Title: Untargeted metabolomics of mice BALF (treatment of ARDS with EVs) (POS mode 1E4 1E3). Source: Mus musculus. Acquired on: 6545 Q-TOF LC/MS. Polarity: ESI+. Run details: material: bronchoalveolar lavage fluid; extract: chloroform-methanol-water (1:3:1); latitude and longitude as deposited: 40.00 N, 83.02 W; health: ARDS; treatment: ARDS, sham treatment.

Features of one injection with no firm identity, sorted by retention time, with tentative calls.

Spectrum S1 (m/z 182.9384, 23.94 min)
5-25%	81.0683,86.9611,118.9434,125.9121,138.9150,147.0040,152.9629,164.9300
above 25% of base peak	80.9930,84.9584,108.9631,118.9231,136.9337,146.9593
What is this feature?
Reads as inorganic or metal-containing ion. (p = 0.65)

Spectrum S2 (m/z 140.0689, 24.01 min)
below 5%	116.9312,123.9746,134.9727
5-25%	80.9950 [C2H2NaO2+ (C3H9N lost)],81.0510,96.9965,122.9475,134.9426
above 25% of base peak	96.0785 [C4H11NNa+ (CO2 lost)],140.0676 [C5H11NNaO2+ precursor]
Identity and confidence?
Likely formula C5H11NO2 ([M+Na]+, ion C5H11NNaO2+). (p = 0.74)

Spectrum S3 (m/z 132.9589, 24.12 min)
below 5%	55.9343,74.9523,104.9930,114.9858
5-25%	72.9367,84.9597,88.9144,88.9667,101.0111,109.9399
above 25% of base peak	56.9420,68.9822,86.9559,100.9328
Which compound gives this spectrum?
Reads as inorganic or metal-containing ion. (p = 0.80)

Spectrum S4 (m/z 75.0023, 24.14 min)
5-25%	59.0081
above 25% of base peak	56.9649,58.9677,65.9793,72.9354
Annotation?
Reads as inorganic or metal-containing ion. A better scan would help confirm this. (p = 0.78)

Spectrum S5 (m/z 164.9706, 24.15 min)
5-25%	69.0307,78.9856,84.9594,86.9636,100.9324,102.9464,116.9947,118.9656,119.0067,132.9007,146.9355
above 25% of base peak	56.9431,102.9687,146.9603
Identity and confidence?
Reads as inorganic or metal-containing ion. (p = 0.80)

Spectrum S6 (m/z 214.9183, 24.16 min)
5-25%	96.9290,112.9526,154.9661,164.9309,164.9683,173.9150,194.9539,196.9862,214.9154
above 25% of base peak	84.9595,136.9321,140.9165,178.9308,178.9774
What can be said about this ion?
Reads as inorganic or metal-containing ion. (p = 0.80)

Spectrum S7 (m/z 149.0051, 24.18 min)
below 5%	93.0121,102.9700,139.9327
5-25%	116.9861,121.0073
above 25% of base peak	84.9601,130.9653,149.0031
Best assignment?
Reads as inorganic or metal-containing ion. (p = 0.80)

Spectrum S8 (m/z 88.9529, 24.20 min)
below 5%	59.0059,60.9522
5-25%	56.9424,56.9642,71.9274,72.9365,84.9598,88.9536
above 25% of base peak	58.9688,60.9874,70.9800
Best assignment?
Reads as inorganic or metal-containing ion. (p = 0.80)

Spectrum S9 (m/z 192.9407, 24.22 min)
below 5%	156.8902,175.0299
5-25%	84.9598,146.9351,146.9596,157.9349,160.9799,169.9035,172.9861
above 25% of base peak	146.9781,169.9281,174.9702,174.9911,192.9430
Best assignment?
Reads as inorganic or metal-containing ion. (p = 0.65)

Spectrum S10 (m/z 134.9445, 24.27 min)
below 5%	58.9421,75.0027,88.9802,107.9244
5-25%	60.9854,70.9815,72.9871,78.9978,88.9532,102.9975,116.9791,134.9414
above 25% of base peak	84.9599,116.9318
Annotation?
Reads as inorganic or metal-containing ion. (p = 0.80)

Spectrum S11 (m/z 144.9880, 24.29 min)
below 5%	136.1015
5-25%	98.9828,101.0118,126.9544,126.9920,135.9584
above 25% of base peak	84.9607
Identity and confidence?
Reads as inorganic or metal-containing ion. A better scan would help confirm this. (p = 0.65)

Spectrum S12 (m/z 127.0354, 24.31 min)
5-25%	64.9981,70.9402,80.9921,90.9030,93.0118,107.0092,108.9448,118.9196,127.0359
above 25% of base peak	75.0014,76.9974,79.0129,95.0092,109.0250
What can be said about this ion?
Probably not a sample metabolite as such: magnesium adduct ion, MgC3H7N2O2+. (p = 0.71)

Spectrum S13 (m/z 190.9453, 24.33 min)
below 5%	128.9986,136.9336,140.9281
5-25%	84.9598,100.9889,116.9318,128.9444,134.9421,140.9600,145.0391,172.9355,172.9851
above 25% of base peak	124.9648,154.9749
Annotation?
Reads as inorganic or metal-containing ion. (p = 0.80)

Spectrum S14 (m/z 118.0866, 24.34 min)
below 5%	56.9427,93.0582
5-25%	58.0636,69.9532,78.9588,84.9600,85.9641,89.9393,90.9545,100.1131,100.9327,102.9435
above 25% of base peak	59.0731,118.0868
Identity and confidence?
The ion is C5H12NO2+.

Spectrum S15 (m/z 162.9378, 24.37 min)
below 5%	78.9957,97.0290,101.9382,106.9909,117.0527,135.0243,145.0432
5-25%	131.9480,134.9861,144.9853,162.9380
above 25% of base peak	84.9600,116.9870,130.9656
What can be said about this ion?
Reads as inorganic or metal-containing ion. (p = 0.80)

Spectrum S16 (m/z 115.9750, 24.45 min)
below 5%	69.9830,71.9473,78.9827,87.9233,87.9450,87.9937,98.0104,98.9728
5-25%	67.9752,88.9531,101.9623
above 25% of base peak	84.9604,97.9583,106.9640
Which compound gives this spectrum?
Reads as inorganic or metal-containing ion. (p = 0.80)

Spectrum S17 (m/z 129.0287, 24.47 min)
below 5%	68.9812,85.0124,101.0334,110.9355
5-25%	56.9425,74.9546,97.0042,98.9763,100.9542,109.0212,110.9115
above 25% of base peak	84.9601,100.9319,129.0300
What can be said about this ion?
Reads as inorganic or metal-containing ion. (p = 0.80)

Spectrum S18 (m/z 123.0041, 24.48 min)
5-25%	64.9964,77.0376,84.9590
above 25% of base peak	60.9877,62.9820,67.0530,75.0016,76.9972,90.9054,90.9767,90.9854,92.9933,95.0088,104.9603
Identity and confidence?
Neutral losses: CO to 95.0088, CH2O to 92.9933, CH4O to 90.9767, CH2O2 to 76.9972. Formula: undetermined. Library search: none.

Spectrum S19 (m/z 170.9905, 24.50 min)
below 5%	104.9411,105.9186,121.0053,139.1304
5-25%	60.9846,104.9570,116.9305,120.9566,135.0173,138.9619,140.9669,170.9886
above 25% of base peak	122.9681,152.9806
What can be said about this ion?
Reads as inorganic or metal-containing ion. (p = 0.80)

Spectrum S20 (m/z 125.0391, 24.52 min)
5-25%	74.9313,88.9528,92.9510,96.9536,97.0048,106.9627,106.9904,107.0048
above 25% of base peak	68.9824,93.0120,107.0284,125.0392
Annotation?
Probably not a sample metabolite as such: aluminium adduct ion, AlC2H10O4+. (p = 0.56)

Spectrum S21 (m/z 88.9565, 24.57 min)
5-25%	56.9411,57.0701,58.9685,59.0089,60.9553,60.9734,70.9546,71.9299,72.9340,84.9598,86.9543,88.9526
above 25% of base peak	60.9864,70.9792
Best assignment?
Reads as inorganic or metal-containing ion. (p = 0.80)

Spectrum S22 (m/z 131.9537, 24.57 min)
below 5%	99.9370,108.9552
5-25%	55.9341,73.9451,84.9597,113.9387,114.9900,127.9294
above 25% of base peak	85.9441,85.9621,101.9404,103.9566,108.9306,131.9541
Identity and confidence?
Reads as inorganic or metal-containing ion. (p = 0.80)

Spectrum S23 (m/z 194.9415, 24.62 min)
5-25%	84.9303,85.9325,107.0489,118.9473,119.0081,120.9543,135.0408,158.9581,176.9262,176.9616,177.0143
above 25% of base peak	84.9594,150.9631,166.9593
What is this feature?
Reads as inorganic or metal-containing ion. (p = 0.65)

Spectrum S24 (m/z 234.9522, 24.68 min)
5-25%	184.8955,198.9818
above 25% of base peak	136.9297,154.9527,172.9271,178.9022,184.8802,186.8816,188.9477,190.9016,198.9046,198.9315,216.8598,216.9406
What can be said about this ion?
Reads as inorganic or metal-containing ion. (p = 0.65)

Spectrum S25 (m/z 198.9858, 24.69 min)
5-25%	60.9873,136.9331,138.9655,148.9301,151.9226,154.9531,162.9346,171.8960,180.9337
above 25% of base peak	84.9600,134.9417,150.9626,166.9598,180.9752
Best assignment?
Reads as inorganic or metal-containing ion. (p = 0.80)

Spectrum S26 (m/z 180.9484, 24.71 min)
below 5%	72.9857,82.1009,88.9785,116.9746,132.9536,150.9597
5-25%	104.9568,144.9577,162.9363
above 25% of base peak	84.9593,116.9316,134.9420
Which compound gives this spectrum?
Reads as inorganic or metal-containing ion. (p = 0.80)

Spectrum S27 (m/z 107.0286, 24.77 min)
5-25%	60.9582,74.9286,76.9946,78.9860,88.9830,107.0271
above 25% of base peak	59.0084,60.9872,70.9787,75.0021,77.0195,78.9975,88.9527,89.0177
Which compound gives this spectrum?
Neutral losses: H2O to 89.0177, C2H4 to 78.9975, CH4O to 75.0021, C2H6O to 60.9872. Formula: undetermined. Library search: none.

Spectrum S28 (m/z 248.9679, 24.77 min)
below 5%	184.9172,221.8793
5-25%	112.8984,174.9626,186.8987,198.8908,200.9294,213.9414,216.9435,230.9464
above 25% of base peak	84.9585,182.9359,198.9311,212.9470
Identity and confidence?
Reads as inorganic or metal-containing ion. (p = 0.80)

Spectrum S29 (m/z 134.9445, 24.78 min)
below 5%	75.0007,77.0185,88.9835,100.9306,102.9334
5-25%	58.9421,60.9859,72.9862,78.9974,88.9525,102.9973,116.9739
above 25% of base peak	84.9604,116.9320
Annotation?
Reads as inorganic or metal-containing ion. (p = 0.80)
